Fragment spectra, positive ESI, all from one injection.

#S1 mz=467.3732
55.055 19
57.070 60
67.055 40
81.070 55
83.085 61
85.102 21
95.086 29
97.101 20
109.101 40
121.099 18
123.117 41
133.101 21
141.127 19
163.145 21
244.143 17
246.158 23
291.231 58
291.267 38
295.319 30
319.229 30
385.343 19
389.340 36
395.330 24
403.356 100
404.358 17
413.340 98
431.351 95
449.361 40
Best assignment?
Ion formula probably C28H51O5+. The call may need more than this one scan.
Peak formulas, by exact mass: m/z 449.361 C28H49O4+ (loss of H2O); m/z 431.351 C28H47O3+ (loss of 2 H2O); m/z 413.340 C28H45O2+ (loss of 3 H2O); m/z 403.356 C27H47O2+ (loss of CH2O2 + H2O); m/z 395.330 C28H43O+ (loss of H8O4); m/z 389.340 C26H45O2+ (loss of C2H6O3); m/z 291.267 C20H35O+; m/z 291.231 C19H31O2+; m/z 141.127 C9H17O+; m/z 133.101 C10H13+; m/z 123.117 C9H15+; m/z 109.101 C8H13+; m/z 97.101 C7H13+; m/z 95.086 C7H11+; m/z 83.085 C6H11+; m/z 81.070 C6H9+; m/z 67.055 C5H7+; m/z 57.070 C4H9+

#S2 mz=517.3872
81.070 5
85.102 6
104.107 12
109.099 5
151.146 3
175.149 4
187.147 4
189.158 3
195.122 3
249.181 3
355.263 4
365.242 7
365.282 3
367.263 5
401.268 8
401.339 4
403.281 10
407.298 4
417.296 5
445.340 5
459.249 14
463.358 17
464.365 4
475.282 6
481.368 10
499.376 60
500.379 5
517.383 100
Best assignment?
Mass differences fit H2O to 499.376. Fragments with one fitting formula: 104.107 C5H14NO+, 85.102 C6H13+, 81.070 C6H9+.

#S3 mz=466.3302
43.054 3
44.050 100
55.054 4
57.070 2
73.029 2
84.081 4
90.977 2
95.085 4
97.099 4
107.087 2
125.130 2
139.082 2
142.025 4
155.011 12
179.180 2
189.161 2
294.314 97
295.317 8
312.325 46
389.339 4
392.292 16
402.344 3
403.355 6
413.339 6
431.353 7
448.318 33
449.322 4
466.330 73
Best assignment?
Probably LPE O-18:1, C23H48NO6P, as [M+H]+.
Peak formulas, by exact mass: m/z 466.330 C23H49NO6P+ (precursor); m/z 448.318 C23H47NO5P+ (loss of H2O); m/z 392.292 C20H43NO4P+ (loss of C3H6O2); m/z 312.325 C20H42NO+; m/z 294.314 C20H40N+; m/z 155.011 C3H8O5P+; m/z 95.085 C7H11+; m/z 55.054 C4H7+; m/z 44.050 C2H6N+

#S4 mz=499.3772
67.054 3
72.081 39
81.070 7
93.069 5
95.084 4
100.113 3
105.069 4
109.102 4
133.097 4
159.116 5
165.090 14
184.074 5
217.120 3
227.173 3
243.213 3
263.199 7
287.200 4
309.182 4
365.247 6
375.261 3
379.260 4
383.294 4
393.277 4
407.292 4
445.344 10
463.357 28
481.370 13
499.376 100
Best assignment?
Ion formula probably C32H51O4+.

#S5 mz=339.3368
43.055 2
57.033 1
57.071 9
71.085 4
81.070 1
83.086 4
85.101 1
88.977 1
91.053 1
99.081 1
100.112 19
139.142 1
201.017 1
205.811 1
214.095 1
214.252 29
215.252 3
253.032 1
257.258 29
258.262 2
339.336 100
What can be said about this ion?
[M+H]+ of C21H42N2O; probably 1-cyclohexyl-3-tetradecylurea, CCCCCCCCCCCCCCNC(=O)NC1CCCCC1 or a near isomer. Likely class: Organic carbonic acids and derivatives.
Candidates for C21H42N2O [M+H]+, with the chance of each: 1-cyclohexyl-3-tetradecylurea, CCCCCCCCCCCCCCNC(=O)NC1CCCCC1 (0.77); something else (0.23)
Peak formulas, by exact mass: m/z 339.336 C21H43N2O+ (precursor); m/z 257.258 C15H33N2O+ (loss of C6H10); m/z 214.252 C14H32N+; m/z 100.112 C6H14N+; m/z 83.086 C6H11+; m/z 71.085 C5H11+; m/z 57.071 C4H9+; m/z 43.055 C3H7+

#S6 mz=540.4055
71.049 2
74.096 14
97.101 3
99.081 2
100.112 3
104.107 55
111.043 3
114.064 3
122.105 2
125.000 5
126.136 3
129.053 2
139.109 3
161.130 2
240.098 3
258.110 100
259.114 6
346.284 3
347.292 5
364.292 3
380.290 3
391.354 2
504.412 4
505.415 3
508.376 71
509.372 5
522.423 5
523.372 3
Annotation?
Fragments with one fitting formula: 104.107 C5H14NO+, 74.096 C4H12N+.

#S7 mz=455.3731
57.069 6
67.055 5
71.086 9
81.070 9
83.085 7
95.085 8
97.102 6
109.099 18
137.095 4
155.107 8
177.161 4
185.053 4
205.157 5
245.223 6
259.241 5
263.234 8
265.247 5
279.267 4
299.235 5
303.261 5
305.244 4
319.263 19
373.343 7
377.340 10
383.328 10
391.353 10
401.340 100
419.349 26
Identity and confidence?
Ion formula probably C27H51O5+.
Peak formulas, by exact mass: m/z 419.349 C27H47O3+ (loss of 2 H2O); m/z 401.340 C27H45O2+ (loss of 3 H2O); m/z 377.340 C25H45O2+ (loss of C2H6O3); m/z 279.267 C19H35O+; m/z 155.107 C9H15O2+; m/z 137.095 C9H13O+; m/z 95.085 C7H11+; m/z 83.085 C6H11+; m/z 81.070 C6H9+; m/z 71.086 C5H11+; m/z 67.055 C5H7+; m/z 57.069 C4H9+

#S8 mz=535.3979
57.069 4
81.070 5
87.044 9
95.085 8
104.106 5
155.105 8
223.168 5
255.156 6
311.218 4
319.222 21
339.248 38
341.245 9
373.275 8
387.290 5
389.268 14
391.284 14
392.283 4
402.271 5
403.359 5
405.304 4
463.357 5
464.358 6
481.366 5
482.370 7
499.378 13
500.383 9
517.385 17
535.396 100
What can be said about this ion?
Mass differences fit H2O to 517.385, 3 H2O to 481.366. Fragments with one fitting formula: 104.106 C5H14NO+, 95.085 C7H11+, 87.044 C4H7O2+, 57.069 C4H9+.

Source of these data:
Species: Homo sapiens
Mass spectrometer: 6545 Q-TOF LC/MS
Study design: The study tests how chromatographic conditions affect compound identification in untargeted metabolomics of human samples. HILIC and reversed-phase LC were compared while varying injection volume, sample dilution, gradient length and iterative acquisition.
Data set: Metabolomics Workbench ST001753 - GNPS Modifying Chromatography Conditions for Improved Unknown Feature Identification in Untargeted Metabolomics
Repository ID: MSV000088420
